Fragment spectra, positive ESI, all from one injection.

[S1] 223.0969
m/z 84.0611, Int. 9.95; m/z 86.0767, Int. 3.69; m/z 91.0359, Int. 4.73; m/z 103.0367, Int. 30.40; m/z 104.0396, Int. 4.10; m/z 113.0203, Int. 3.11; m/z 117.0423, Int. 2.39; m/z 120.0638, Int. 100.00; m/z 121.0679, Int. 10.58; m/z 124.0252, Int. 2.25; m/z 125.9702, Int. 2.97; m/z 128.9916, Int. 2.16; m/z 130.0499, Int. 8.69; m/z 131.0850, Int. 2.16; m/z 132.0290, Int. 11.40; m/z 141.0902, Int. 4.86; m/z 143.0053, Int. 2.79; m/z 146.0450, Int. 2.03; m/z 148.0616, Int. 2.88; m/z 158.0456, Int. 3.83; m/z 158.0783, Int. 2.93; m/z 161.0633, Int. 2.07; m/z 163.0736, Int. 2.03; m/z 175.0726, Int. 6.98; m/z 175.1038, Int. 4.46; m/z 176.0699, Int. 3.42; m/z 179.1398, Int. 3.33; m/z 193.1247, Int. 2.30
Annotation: Ion formula probably C12H15O4+. This spectrum alone may not be enough to confirm it. Some main peaks are unassigned, so the spectrum may be mixed. Eluted at 82 s.

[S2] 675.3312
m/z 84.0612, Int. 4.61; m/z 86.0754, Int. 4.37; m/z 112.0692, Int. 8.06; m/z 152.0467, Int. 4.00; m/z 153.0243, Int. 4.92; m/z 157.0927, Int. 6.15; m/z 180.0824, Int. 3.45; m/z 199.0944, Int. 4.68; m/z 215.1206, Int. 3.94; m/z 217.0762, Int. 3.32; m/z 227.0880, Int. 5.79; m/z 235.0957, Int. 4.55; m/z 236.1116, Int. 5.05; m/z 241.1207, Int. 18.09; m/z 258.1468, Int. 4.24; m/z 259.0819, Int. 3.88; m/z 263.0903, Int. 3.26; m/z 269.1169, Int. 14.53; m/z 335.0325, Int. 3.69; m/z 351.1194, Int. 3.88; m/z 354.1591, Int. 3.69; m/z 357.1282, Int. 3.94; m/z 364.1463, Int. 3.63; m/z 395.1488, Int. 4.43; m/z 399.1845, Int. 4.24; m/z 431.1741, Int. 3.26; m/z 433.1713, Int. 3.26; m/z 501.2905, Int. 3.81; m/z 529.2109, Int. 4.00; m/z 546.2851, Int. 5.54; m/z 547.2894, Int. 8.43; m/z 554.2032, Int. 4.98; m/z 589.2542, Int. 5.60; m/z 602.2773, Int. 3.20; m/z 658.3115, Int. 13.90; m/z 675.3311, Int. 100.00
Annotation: C27H47N8O12+; most likely C27H46N8O12 as [M+H]+. No structure assigned. A better scan would help confirm this. Eluted at 79 s.
Assigned peaks: 152.0467: C8H8O3+•; 199.0944: C6H11N6O2+; 217.0762: C15H9N2+; 235.0957: C13H15O4+; 258.1468: C12H16N7+; 263.0903: C14H15O5+; 269.1169: C17H17O3+; 354.1591: C23H20N3O+; 431.1741: C12H27N6O11+; 433.1713: C19H29O11+; 529.2109: C22H33N4O11+; 589.2542: C22H37N8O11+; 602.2773: C24H40N7O11+; 675.3311: C27H47N8O12+ precursor
Candidates for C27H46N8O12 [M+H]+, with the chance of each: CC(C)CC(NC(=O)C(CCC(=O)O)NC(=O)C(N)CCCN=C(N)N)C(=O)NC(CCC(=O)O)C(=O)NC(CCC(=O)O)C(=O)O (12%); CCC(C)C(NC(=O)C(CCC(=O)O)NC(=O)C(N)CCCNC(=N)N)C(=O)NC(CCC(=O)O)C(=O)NC(CCC(=O)O)C(=O)O (in silico) (3%); not listed (85%)

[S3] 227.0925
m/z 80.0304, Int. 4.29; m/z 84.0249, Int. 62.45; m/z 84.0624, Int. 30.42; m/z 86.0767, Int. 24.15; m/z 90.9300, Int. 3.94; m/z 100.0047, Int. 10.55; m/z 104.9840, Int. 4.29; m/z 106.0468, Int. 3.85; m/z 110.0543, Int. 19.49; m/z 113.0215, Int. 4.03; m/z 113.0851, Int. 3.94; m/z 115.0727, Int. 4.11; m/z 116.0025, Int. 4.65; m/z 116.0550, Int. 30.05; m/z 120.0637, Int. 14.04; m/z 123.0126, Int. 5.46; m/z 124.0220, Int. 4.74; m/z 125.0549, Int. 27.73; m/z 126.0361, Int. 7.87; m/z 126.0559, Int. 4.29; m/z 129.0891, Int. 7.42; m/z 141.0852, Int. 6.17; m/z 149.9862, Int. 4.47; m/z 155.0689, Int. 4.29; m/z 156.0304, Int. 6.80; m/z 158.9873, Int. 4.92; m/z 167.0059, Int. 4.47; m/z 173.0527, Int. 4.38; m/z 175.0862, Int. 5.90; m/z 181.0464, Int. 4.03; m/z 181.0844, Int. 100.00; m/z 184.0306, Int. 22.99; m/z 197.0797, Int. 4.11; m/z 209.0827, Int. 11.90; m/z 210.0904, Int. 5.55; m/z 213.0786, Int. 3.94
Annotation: Ion formula probably C11H15O5+. This spectrum alone may not be enough to confirm it. Some main peaks are unassigned, so the spectrum may be mixed. Eluted at 87 s.

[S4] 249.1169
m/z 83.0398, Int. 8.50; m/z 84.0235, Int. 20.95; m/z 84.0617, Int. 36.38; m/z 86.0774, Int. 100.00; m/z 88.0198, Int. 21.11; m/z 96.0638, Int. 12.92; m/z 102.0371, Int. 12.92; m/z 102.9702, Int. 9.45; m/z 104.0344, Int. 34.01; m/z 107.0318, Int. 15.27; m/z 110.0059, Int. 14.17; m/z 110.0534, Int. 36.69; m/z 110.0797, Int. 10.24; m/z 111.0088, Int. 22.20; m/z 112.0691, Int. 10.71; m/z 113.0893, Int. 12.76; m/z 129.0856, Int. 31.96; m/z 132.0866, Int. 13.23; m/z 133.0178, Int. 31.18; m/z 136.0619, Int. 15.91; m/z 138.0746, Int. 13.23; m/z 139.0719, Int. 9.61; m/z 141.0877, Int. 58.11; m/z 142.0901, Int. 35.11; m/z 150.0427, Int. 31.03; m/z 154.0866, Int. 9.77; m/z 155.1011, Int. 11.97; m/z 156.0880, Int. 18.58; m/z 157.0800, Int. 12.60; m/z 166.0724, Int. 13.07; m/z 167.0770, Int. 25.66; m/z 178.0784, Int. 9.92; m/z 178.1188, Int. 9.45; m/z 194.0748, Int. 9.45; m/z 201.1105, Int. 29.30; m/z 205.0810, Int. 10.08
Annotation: Unknown. Eluted at 75 s.

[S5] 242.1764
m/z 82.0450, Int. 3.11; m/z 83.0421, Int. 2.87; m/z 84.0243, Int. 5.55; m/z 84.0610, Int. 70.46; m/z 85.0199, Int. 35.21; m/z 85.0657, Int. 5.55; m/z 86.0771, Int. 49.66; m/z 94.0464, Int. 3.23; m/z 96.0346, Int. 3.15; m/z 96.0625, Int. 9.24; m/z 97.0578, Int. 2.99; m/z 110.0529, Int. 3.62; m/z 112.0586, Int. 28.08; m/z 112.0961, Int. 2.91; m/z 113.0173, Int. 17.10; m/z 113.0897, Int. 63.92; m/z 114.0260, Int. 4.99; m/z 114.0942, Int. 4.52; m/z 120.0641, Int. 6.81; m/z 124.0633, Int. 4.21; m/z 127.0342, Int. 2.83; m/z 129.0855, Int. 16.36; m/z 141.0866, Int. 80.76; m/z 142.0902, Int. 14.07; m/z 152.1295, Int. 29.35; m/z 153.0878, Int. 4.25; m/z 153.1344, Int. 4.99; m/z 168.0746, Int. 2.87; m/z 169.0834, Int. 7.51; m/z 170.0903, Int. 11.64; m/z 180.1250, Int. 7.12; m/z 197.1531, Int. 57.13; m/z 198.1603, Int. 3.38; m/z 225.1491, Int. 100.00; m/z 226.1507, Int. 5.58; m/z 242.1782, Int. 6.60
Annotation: Ion formula probably C13H24NO3+. Some main peaks are unassigned, so the spectrum may be mixed. Eluted at 83 s.

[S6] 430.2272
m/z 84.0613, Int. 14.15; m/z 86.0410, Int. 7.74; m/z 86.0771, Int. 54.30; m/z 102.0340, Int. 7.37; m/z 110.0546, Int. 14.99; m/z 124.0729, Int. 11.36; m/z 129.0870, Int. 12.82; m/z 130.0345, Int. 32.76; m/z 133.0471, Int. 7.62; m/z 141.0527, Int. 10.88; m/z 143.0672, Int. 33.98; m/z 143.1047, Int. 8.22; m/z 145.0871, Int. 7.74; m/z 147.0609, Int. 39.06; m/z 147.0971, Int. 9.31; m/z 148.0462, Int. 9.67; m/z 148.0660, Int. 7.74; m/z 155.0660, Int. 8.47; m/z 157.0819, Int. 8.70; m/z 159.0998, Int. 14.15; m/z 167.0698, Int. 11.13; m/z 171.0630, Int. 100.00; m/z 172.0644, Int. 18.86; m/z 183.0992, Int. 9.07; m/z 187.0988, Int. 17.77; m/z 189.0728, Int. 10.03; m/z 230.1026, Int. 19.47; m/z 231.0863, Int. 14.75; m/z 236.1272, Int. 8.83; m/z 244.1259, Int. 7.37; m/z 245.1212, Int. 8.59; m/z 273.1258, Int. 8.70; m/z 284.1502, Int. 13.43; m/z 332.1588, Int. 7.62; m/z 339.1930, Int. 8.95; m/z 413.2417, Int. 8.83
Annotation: Ion formula probably C18H32N5O7+. A better scan would help confirm this. Eluted at 81 s.

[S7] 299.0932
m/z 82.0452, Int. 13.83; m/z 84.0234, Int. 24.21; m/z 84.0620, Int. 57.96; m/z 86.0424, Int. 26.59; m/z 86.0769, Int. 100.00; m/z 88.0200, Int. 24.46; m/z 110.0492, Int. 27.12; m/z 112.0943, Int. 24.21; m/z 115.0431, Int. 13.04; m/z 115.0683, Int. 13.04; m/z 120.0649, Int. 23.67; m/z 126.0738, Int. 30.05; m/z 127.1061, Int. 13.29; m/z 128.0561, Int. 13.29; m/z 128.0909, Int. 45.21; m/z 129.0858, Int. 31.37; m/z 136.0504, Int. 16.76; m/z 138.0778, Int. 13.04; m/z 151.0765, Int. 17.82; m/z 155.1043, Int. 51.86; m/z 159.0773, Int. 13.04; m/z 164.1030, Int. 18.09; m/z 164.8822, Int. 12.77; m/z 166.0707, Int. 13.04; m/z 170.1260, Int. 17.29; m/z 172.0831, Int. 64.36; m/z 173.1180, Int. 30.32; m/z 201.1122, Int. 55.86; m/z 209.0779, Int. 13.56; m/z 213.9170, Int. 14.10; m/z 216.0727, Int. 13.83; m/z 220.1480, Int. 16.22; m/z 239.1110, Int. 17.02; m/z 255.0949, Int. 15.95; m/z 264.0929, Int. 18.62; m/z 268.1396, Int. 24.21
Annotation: Unassigned. Eluted at 86 s.

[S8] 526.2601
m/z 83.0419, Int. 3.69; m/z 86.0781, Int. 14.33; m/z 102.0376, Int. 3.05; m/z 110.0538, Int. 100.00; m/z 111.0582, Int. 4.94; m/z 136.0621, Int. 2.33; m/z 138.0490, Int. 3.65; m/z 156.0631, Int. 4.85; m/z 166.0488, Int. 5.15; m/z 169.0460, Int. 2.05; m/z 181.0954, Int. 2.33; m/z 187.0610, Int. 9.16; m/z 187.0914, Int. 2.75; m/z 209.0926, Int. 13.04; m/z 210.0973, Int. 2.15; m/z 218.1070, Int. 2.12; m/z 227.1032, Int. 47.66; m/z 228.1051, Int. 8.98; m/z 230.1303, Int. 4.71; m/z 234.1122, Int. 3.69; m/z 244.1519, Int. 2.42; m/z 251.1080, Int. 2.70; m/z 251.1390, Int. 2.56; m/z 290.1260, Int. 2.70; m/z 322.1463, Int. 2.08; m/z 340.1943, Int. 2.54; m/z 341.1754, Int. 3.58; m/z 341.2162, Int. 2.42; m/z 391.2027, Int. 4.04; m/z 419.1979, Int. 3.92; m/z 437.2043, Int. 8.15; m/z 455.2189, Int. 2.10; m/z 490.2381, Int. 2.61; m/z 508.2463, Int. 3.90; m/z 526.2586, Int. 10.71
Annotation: Ion formula probably C22H36N7O8+. A better scan would help confirm this. Some main peaks are unassigned, so the spectrum may be mixed. Eluted at 90 s.

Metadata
Instrument: maXis
Strain: Lactobacillus vaginalis EX336960VC12
Time: 72 h anaerobic incubation
Method: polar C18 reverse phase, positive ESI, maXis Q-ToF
Extract: methanol
Medium: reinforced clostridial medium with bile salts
Run type: medium control
Data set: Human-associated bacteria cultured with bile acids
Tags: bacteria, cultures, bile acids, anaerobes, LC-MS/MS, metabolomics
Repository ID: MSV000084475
